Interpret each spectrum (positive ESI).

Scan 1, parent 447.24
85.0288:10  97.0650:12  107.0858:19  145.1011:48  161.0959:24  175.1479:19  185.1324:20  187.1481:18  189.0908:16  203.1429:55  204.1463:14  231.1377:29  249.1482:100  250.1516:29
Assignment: Ion formula probably C21H36NO9+. What was isolated is the M+1 isotope of that ion. Retention time: 2.3 min.

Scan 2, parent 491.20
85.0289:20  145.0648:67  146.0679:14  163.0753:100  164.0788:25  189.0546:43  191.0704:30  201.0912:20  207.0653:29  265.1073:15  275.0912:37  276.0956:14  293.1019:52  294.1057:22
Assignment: Low-mass fragments fit 85.0289 C4H5O2+. Retention time: 1.5 min.

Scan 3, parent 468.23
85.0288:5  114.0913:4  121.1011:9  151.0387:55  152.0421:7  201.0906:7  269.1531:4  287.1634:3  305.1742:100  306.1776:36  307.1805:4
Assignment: C24H35O9+; most likely C24H34O9 as [M+H]+. No structure assigned. What was isolated is the M+1 isotope of that ion. Retention time: 2.6 min.

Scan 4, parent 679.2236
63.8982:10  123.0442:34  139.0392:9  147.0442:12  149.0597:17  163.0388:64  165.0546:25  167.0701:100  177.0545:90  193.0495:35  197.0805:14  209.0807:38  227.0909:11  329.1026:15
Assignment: Low-mass fragments fit 139.0392 C7H7O3+, 123.0442 C7H7O2+. Retention time: 1.5 min.

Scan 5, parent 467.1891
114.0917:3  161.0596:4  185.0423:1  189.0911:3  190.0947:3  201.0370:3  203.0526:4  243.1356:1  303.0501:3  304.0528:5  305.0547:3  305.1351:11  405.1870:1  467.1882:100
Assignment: Low-mass fragments fit 114.0917 C6H12NO+. Retention time: 2.0 min.

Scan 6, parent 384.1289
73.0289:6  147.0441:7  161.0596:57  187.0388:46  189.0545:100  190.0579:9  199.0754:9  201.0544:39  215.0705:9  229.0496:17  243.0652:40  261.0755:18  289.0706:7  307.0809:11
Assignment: Low-mass fragments fit 73.0289 C3H5O2+. Retention time: 2.0 min.

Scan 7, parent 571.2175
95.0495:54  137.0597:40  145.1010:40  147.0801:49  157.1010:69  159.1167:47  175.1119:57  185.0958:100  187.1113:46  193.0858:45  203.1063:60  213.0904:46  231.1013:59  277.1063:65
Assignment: Low-mass fragments fit 157.1010 C12H13+, 95.0495 C6H7O+. Retention time: 1.7 min.

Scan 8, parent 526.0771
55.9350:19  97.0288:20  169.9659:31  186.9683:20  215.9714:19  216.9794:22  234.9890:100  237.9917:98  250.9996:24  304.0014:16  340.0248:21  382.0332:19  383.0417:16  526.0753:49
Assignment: Low-mass fragments fit 97.0288 C5H5O2+. Retention time: 1.5 min.

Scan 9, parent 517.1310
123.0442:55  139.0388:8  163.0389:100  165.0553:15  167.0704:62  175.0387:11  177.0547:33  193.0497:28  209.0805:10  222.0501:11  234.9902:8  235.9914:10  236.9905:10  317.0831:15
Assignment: Low-mass fragments fit 139.0388 C7H7O3+, 123.0442 C7H7O2+. Retention time: 1.5 min.

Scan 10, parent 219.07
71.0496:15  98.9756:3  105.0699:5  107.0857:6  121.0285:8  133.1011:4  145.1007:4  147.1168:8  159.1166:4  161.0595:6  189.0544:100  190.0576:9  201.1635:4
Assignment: Low-mass fragments fit 107.0857 C8H11+, 105.0699 C8H9+, 71.0496 C4H7O+. Retention time: 2.6 min.

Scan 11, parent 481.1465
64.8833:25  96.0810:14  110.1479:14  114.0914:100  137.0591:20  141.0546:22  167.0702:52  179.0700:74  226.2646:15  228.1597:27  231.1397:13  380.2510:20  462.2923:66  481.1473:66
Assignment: Low-mass fragments fit 141.0546 C7H9O3+, 114.0914 C6H12NO+, 96.0810 C6H10N+. Retention time: 2.0 min.

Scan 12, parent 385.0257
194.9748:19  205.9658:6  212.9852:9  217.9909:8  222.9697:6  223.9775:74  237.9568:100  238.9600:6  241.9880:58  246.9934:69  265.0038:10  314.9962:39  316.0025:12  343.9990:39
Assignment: Likely iron adduct ion: FeC17H15NO6+. Retention time: 1.3 min.

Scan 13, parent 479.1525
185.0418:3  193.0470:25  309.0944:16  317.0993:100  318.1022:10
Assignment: Not annotated. Retention time: 1.3 min.

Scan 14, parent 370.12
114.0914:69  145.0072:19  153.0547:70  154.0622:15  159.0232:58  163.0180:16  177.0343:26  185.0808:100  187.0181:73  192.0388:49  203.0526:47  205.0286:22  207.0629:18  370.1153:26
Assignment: Low-mass fragments fit 153.0547 C8H9O3+, 114.0914 C6H12NO+. Retention time: 1.5 min.

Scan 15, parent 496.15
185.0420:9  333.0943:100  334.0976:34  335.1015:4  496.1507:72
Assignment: Unknown. Retention time: 1.5 min.

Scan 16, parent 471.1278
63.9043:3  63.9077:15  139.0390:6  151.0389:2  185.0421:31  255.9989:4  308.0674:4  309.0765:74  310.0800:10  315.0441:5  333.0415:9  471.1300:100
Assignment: Low-mass fragments fit 139.0390 C7H7O3+. Retention time: 1.4 min.

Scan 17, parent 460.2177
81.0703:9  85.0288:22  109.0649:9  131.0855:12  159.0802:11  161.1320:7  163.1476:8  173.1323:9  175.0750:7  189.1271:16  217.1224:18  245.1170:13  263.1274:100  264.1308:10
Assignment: Low-mass fragments fit 173.1323 C13H17+, 163.1476 C12H19+, 161.1320 C12H17+, 131.0855 C10H11+, 109.0649 C7H9O+, 85.0288 C4H5O2+, 81.0703 C6H9+. Retention time: 2.0 min.

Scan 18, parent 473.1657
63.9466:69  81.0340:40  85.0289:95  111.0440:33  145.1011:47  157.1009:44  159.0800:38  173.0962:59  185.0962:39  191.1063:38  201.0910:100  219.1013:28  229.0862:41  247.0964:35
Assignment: Low-mass fragments fit 157.1009 C12H13+, 111.0440 C6H7O2+, 85.0289 C4H5O2+, 81.0340 C5H5O+. Retention time: 1.2 min.

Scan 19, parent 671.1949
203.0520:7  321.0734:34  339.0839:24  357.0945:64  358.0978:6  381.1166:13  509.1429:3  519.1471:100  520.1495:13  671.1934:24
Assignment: Unassigned. Retention time: 1.4 min.

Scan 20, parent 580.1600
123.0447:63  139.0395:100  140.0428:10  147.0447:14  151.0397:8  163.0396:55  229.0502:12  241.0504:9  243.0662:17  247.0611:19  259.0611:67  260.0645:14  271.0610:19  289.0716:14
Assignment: Low-mass fragments fit 139.0395 C7H7O3+, 123.0447 C7H7O2+. Retention time: 1.3 min.

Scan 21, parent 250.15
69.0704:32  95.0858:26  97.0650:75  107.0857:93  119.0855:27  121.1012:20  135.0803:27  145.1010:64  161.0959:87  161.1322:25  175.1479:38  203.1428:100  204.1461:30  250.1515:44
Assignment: Unassigned. Retention time: 2.2 min.

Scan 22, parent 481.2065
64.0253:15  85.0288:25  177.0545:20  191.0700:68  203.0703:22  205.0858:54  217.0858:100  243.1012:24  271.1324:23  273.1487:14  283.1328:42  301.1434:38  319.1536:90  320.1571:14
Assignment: Low-mass fragments fit 85.0288 C4H5O2+. Retention time: 2.3 min.

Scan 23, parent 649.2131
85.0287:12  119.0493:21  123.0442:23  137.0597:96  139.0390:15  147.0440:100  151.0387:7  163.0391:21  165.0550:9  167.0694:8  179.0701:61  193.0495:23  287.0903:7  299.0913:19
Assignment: Low-mass fragments fit 139.0390 C7H7O3+, 123.0442 C7H7O2+, 85.0287 C4H5O2+. Retention time: 1.4 min.

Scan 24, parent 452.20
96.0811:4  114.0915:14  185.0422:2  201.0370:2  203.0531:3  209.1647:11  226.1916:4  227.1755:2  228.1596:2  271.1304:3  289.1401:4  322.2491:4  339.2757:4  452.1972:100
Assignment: Low-mass fragments fit 114.0915 C6H12NO+, 96.0811 C6H10N+. Retention time: 2.3 min.

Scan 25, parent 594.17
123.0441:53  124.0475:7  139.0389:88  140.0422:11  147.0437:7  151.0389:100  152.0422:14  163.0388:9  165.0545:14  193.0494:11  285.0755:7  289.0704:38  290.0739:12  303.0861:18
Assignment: Low-mass fragments fit 139.0389 C7H7O3+, 123.0441 C7H7O2+. Retention time: 2.3 min.

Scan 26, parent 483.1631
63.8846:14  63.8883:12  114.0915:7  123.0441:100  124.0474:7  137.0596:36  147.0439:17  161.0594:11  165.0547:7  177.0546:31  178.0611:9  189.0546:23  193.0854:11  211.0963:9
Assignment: Low-mass fragments fit 123.0441 C7H7O2+, 114.0915 C6H12NO+. Retention time: 1.6 min.

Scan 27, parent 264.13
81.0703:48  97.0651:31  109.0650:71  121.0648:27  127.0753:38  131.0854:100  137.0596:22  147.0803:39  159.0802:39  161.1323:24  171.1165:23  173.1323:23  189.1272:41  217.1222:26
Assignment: Ion formula probably C15H19O4+. What was isolated is the M+1 isotope of that ion. Retention time: 2.0 min.

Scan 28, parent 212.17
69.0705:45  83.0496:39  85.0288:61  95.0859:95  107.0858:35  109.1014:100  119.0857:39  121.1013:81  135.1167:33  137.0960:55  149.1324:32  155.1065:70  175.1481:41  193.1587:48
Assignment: No annotation. Retention time: 1.8 min.

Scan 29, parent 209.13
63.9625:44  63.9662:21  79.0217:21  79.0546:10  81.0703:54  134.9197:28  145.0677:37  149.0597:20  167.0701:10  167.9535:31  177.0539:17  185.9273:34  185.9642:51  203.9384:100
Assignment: Low-mass fragments fit 81.0703 C6H9+, 79.0546 C6H7+. Retention time: 1.1 min.

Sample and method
Organism or sample type: Euphorbiaceae
MS platform: Q-Exactive Plus
Preparation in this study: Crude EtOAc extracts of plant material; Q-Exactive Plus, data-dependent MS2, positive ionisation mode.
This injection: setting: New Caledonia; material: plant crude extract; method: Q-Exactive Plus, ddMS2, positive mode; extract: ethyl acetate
Data set: New Caledonian Euphorbiaceae part1
Accession: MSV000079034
